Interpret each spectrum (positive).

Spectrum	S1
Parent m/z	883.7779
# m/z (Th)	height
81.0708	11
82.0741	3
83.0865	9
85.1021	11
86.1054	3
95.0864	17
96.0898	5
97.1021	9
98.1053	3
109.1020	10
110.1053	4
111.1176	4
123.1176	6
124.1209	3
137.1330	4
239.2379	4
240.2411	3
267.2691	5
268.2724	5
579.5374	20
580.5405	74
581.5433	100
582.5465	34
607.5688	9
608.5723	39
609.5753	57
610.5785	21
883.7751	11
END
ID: Tentative composition C55H104NaO6+. The spectrum may be mixed. Retention 17.7 min. Collision energy 25.

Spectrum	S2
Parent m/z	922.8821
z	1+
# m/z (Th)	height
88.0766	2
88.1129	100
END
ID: Composition C58H116NO6+; not identified further. This scan alone may not settle the call. Retention 17.5 min. Collision energy 25.

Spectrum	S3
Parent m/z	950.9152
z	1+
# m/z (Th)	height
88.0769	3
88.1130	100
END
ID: Tentative composition C60H120NO6+. Retention 17.7 min. Collision energy 25.

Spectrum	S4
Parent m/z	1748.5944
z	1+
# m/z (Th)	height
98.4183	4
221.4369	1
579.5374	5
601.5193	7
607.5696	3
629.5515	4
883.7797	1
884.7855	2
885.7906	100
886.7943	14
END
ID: Tentative composition C110H212NaO12+. Another ion of the same compound would help confirm this. Much of the strong signal is not assigned to this ion. Retention 17.7 min. Collision energy 25.

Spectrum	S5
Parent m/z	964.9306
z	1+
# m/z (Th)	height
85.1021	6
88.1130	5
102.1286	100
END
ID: Tentative composition C61H122NO6+. This scan alone may not settle the call. Retention 17.7 min. Collision energy 25.
Fragment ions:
- 85.1021 = C6H13+

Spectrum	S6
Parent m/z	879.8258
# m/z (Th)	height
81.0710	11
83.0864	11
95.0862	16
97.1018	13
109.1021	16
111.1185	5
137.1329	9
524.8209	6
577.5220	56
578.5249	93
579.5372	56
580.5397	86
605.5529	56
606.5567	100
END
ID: Composition C55H108NO6+; not identified further. The selected precursor is its M+1 isotope peak. Retention 17.6 min. Collision energy 25.

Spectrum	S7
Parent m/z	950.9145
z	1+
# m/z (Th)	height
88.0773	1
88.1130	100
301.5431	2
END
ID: Tentative composition C60H120NO6+. Retention 17.6 min. Collision energy 25.

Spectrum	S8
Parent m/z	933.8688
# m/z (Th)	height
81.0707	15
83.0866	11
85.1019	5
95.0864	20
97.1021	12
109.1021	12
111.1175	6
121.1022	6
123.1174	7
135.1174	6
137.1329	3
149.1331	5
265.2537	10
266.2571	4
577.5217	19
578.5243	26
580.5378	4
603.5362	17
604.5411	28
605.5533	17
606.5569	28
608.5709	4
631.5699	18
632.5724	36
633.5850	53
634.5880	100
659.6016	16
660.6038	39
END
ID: Tentative composition C59H114NO6+. The selected precursor is its M+1 isotope peak. Retention 17.6 min. Collision energy 25.

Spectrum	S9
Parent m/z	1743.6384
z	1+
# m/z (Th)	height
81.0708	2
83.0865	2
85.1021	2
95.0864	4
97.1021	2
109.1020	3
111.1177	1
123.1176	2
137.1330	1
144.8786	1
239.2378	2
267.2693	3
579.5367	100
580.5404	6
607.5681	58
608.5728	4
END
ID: Composition C110H216NO12+; not identified further. Another ion of the same compound would help confirm this. Much of the strong signal is not assigned to this ion. Retention 17.6 min. Collision energy 25.

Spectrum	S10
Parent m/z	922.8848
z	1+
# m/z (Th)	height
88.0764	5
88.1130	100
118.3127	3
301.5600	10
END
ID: Tentative composition C58H116NO6+. Likely class: Glycerolipids. Retention 17.6 min. Collision energy 25.

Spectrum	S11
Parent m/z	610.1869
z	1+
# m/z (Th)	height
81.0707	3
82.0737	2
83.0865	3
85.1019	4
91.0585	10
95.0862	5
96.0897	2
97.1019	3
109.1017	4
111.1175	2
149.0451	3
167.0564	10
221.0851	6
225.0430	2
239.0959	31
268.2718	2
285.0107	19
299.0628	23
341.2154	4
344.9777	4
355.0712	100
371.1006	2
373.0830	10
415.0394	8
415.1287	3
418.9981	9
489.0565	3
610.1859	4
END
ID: Reads as siloxane background ion. Retention 17.6 min. Collision energy 25.

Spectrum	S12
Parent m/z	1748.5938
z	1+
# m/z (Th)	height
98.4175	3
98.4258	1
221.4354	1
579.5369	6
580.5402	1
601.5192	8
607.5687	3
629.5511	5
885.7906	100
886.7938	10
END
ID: Composition C110H212NaO12+; not identified further. Another ion of the same compound would help confirm this. Much of the strong signal is not assigned to this ion. Retention 17.6 min. Collision energy 25.

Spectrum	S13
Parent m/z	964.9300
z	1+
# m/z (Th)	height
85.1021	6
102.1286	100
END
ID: Tentative composition C61H122NO6+. This scan alone may not settle the call. Retention 17.6 min. Collision energy 25.
Fragment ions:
- 85.1021 = C6H13+

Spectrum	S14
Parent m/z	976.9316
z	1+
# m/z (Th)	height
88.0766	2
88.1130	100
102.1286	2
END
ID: Tentative composition C62H122NO6+. This scan alone may not settle the call. Retention 17.6 min. Collision energy 25.

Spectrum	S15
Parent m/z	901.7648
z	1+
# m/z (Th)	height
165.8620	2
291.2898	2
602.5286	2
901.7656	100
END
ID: Composition C55H106KO6+; not identified further. Another ion of the same compound would help confirm this. Retention 17.6 min. Collision energy 25.

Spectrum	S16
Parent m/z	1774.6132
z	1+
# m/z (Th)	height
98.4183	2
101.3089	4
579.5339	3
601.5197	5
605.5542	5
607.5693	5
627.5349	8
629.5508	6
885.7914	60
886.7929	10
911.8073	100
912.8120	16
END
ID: Tentative composition C114H213O12+. Another ion of the same compound would help confirm this. Much of the strong signal is not assigned to this ion. Retention 17.7 min. Collision energy 25.

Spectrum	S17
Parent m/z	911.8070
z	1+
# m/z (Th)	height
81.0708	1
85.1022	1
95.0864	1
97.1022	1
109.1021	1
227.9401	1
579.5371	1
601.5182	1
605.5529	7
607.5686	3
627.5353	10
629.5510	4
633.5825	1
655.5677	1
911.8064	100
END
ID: C57H108NaO6+; most likely C57H108O6 as [M+Na]+. No structure assigned. Retention 17.5 min. Collision energy 25.
Fragment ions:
- 911.8064 = precursor
- 655.5677 = C41H76NaO4+
- 633.5825 = C39H78NaO4+
- 629.5510 = C39H74NaO4+
- 627.5353 = C39H72NaO4+
- 607.5686 = C37H76NaO4+
- 605.5529 = C37H74NaO4+
- 579.5371 = C35H72NaO4+
- 109.1021 = C8H13+
- 97.1022 = C7H13+
- 95.0864 = C7H11+
- 85.1022 = C6H13+
- 81.0708 = C6H9+

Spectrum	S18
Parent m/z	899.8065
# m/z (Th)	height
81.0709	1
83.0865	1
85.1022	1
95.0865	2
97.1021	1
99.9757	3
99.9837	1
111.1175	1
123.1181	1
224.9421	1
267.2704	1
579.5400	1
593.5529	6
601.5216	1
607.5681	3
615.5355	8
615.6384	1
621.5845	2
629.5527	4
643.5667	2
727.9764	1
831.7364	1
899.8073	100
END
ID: C56H108NaO6+; most likely C56H108O6 as [M+Na]+. No structure assigned. Likely class: Glycerolipids. Retention 17.7 min. Collision energy 25.
Fragment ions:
- 899.8073 = precursor
- 643.5667 = C40H76NaO4+
- 629.5527 = C39H74NaO4+
- 621.5845 = C38H78NaO4+
- 615.5355 = C38H72NaO4+
- 607.5681 = C37H76NaO4+
- 601.5216 = C37H70NaO4+
- 593.5529 = C36H74NaO4+
- 579.5400 = C37H71O4+
- 267.2704 = C18H35O+
- 123.1181 = C9H15+
- 111.1175 = C8H15+
- 97.1021 = C7H13+
- 95.0865 = C7H11+
- 85.1022 = C6H13+
- 83.0865 = C6H11+
- 81.0709 = C6H9+

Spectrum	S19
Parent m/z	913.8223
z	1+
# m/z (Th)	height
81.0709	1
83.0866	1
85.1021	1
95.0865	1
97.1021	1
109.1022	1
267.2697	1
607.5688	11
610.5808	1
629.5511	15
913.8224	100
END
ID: Tentative composition C57H110NaO6+. Retention 17.8 min. Collision energy 25.
Fragment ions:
- 913.8224 = precursor
- 629.5511 = C39H74NaO4+
- 607.5688 = C37H76NaO4+
- 267.2697 = C18H35O+
- 109.1022 = C8H13+
- 97.1021 = C7H13+
- 95.0865 = C7H11+
- 85.1021 = C6H13+
- 81.0709 = C6H9+

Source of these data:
Species: Mus musculus
Acquired on: Thermo Q Exactive Plus Orbitrap
Run details: time: 16 weeks; genotype: wild type; method: positive mode, reversed phase C18; treatment: normal diet; material: liver; chromatography: Reversed phase; ACQUITY UPLC CSH C18 (100 x 2.1mm,1.7um)
Project: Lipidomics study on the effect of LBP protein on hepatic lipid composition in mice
